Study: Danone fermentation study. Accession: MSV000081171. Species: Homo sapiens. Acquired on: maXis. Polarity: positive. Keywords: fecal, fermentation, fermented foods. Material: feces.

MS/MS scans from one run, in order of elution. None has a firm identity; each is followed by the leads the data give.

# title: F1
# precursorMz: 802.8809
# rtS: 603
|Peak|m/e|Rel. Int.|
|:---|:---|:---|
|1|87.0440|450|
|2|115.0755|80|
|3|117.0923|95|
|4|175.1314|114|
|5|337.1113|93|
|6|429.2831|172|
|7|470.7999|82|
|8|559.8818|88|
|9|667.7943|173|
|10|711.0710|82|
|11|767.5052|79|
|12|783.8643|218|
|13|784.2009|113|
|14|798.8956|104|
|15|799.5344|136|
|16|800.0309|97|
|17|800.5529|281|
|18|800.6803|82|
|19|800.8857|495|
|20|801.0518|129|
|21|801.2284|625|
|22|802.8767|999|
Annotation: Low-mass fragments fit 115.0755 C6H11O2+, 87.0440 C4H7O2+.

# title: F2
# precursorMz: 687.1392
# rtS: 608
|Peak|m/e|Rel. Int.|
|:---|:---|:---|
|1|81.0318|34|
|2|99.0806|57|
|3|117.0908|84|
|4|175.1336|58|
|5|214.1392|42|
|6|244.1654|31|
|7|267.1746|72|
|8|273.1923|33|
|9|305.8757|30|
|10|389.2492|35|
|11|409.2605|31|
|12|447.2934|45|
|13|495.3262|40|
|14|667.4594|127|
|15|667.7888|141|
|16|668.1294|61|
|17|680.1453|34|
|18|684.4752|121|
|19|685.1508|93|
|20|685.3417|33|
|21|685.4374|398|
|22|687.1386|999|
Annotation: Low-mass fragments fit 99.0806 C6H11O+.

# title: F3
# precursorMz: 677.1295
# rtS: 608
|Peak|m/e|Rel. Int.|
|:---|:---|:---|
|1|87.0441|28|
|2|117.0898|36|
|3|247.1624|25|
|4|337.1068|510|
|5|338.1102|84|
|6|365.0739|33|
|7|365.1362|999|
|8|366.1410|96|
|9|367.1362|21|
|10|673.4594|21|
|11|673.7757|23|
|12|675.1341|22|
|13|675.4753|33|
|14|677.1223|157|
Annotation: Unassigned.

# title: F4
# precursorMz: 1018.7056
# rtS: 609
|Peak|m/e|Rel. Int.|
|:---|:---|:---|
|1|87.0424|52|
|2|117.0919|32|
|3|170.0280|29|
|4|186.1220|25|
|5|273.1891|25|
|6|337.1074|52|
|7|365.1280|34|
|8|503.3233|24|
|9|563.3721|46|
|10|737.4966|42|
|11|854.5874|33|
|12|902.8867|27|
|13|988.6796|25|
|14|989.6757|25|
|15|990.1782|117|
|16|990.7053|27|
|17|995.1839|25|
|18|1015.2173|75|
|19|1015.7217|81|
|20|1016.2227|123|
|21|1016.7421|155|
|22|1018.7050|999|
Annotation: Not annotated.

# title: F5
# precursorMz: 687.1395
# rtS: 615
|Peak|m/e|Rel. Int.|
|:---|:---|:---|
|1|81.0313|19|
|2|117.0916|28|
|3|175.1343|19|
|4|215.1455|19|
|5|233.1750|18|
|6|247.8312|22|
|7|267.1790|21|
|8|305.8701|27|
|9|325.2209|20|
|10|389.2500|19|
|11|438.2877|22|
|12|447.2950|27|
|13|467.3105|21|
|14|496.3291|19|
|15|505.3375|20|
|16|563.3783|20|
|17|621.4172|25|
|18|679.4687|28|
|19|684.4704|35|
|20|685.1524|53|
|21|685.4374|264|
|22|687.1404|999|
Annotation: Low-mass fragments fit 117.0916 C6H13O2+.

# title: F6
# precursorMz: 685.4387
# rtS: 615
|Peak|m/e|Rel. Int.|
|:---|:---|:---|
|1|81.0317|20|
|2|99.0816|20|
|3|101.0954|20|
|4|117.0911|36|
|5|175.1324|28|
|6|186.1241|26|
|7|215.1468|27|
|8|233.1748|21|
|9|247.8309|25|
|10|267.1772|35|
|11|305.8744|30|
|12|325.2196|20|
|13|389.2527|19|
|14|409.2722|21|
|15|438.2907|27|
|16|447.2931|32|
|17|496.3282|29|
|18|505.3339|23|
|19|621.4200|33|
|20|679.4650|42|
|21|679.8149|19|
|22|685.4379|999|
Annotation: Ion formula probably C42H63NaO4P+. This ion alone may not settle the call.

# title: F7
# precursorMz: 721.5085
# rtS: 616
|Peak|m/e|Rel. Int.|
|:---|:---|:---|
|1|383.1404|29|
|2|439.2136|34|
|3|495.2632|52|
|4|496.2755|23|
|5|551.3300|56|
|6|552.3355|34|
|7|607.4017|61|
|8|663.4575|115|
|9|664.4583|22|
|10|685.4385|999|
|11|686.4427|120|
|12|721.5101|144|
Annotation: Ion formula probably C44H70N2O4P+. This ion alone may not settle the call. Much of the strong signal is not assigned to this ion.

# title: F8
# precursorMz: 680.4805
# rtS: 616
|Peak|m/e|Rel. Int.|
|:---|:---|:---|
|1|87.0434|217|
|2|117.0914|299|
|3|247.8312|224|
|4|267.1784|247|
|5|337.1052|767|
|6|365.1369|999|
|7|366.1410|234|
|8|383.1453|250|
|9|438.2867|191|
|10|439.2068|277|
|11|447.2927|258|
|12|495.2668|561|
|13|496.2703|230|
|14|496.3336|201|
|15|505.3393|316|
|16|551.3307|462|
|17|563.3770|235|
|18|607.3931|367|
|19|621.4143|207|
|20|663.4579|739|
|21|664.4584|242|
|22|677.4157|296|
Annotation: Ion formula probably C42H67NO4P+. This scan alone may not settle the call.

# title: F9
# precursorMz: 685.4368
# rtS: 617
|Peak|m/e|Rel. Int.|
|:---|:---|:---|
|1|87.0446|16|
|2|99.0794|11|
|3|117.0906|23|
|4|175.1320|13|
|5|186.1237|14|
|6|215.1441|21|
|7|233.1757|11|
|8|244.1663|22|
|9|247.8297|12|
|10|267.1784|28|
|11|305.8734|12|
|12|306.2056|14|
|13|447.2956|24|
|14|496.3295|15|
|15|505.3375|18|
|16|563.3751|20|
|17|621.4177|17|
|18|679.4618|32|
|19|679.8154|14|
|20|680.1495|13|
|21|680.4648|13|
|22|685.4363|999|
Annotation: Ion formula probably C42H63NaO4P+. This ion alone may not settle the call.

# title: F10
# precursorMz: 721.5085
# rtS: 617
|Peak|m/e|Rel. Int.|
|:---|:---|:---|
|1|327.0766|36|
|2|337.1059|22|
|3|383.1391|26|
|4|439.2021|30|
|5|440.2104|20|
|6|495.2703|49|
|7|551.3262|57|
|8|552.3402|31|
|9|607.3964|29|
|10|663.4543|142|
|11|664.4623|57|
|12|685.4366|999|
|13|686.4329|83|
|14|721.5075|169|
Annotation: Ion formula probably C44H70N2O4P+. This ion alone may not settle the call. Much of the strong signal is not assigned to this ion.

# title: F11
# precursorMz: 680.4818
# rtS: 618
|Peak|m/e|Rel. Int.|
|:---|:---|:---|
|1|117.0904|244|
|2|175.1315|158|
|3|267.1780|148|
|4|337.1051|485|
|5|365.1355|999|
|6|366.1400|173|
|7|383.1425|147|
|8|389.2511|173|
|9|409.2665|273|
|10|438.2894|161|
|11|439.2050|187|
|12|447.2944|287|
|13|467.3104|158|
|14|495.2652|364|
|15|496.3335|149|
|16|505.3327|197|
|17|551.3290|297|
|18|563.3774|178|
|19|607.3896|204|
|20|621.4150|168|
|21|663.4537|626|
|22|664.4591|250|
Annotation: Ion formula probably C42H67NO4P+. This scan alone may not settle the call.

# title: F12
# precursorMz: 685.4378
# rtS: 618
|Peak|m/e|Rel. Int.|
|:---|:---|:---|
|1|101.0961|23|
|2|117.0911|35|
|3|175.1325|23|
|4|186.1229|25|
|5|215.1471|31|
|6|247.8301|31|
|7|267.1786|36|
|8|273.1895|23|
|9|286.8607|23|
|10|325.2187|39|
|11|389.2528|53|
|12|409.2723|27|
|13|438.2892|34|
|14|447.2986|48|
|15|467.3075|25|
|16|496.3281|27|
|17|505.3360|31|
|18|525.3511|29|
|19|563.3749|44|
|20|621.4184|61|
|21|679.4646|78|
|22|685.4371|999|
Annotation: Ion formula probably C42H63NaO4P+. This ion alone may not settle the call.

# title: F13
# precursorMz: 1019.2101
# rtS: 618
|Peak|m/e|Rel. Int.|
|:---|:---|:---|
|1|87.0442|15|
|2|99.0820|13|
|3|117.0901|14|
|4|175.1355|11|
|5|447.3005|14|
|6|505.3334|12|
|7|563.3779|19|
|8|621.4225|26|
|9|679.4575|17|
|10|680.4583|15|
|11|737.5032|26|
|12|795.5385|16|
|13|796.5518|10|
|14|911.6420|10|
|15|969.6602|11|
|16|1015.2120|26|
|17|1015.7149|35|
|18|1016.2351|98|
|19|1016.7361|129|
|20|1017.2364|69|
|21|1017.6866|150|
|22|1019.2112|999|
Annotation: Low-mass fragments fit 87.0442 C4H7O2+.

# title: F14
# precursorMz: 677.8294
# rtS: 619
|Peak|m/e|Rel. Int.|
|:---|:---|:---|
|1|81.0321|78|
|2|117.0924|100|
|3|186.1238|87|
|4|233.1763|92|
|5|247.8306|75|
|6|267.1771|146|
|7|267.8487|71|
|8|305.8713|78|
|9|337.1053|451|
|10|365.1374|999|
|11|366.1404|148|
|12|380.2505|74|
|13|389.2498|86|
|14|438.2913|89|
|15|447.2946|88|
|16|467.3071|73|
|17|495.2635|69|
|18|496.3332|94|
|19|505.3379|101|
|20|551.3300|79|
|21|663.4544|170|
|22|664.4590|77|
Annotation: Not annotated.

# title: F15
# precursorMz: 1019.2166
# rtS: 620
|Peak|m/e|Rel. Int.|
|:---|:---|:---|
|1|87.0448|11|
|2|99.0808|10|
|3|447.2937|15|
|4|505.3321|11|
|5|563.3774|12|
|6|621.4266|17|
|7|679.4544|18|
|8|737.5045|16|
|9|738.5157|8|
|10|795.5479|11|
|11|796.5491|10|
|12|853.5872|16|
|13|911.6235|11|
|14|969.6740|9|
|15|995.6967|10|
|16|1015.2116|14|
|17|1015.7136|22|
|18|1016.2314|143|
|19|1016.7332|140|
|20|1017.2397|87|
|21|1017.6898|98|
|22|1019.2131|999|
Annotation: Low-mass fragments fit 99.0808 C6H11O+, 87.0448 C4H7O2+.

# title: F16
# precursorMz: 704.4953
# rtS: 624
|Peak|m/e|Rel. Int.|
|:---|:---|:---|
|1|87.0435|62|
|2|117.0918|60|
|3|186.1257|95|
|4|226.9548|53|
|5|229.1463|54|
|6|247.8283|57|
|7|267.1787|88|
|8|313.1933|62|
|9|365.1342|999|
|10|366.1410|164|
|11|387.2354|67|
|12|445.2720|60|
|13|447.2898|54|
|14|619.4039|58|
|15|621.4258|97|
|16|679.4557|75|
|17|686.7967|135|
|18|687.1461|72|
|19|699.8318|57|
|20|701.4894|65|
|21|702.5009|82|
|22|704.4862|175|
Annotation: Low-mass fragments fit 117.0918 C6H13O2+, 87.0435 C4H7O2+.

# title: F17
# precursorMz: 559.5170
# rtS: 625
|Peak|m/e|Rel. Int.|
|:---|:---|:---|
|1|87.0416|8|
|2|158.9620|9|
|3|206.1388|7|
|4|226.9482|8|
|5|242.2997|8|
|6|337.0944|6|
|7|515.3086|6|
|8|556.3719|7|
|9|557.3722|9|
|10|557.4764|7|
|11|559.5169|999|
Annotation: Composition C34H68N2NaO2+; not identified further. This ion alone may not settle the call.

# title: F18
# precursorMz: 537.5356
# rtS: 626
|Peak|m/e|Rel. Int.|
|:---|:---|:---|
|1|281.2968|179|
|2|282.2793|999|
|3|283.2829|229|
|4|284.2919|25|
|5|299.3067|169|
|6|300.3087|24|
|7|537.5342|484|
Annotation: Tentatively N-[2-(hexadecanoylamino)ethyl]hexadecanamide, CCCCCCCCCCCCCCCC(=O)NCCNC(=O)CCCCCCCCCCCCCCC or a related isomer (C34H68N2O2, [M+H]+). This scan alone may not settle the call. Estimated probability 0.70.
Candidates for C34H68N2O2 [M+H]+, with the chance of each: N-[2-(hexadecanoylamino)ethyl]hexadecanamide, CCCCCCCCCCCCCCCC(=O)NCCNC(=O)CCCCCCCCCCCCCCC 0.70; other 0.30
Peak formulas, by exact mass: m/z 537.5342 precursor; m/z 299.3067 C18H39N2O+; m/z 282.2793 C18H36NO+

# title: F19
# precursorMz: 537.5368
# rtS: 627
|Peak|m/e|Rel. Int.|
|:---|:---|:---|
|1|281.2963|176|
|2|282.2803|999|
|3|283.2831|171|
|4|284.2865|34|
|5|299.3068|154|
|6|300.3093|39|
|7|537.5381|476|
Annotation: Tentatively N-[2-(hexadecanoylamino)ethyl]hexadecanamide, CCCCCCCCCCCCCCCC(=O)NCCNC(=O)CCCCCCCCCCCCCCC or a related isomer (C34H68N2O2, [M+H]+). Estimated probability 0.68.
Candidates for C34H68N2O2 [M+H]+, with the chance of each: N-[2-(hexadecanoylamino)ethyl]hexadecanamide, CCCCCCCCCCCCCCCC(=O)NCCNC(=O)CCCCCCCCCCCCCCC 0.68; other 0.32
Peak formulas, by exact mass: m/z 537.5381 precursor; m/z 299.3068 C18H39N2O+; m/z 282.2803 C18H36NO+; m/z 281.2963 C18H37N2+

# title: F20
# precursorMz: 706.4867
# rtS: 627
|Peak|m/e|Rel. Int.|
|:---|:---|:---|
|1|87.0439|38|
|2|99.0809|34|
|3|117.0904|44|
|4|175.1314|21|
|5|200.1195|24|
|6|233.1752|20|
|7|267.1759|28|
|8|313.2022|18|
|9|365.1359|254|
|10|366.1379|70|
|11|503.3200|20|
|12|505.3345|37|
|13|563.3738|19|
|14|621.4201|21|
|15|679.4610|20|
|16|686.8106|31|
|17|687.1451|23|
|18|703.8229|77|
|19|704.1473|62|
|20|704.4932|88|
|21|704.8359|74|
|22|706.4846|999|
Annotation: Low-mass fragments fit 99.0809 C6H11O+, 87.0439 C4H7O2+.

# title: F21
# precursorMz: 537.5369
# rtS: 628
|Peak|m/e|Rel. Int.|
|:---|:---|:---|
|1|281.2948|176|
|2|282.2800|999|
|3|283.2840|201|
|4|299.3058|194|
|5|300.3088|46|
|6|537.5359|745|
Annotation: Tentatively N-[2-(hexadecanoylamino)ethyl]hexadecanamide, CCCCCCCCCCCCCCCC(=O)NCCNC(=O)CCCCCCCCCCCCCCC or a related isomer (C34H68N2O2, [M+H]+). Estimated probability 0.68.
Candidates for C34H68N2O2 [M+H]+, with the chance of each: N-[2-(hexadecanoylamino)ethyl]hexadecanamide, CCCCCCCCCCCCCCCC(=O)NCCNC(=O)CCCCCCCCCCCCCCC 0.68; other 0.32
Peak formulas, by exact mass: m/z 537.5359 precursor; m/z 299.3058 C18H39N2O+; m/z 282.2800 C18H36NO+; m/z 281.2948 C18H37N2+

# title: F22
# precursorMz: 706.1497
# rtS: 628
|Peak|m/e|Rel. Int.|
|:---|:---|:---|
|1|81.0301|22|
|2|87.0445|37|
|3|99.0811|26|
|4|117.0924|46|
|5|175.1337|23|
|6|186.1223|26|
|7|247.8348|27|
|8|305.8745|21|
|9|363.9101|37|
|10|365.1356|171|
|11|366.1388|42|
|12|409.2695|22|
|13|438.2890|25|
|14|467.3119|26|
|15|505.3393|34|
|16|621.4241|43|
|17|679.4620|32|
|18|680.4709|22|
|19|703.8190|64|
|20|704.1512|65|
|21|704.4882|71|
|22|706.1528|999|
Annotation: Low-mass fragments fit 99.0811 C6H11O+, 87.0445 C4H7O2+.
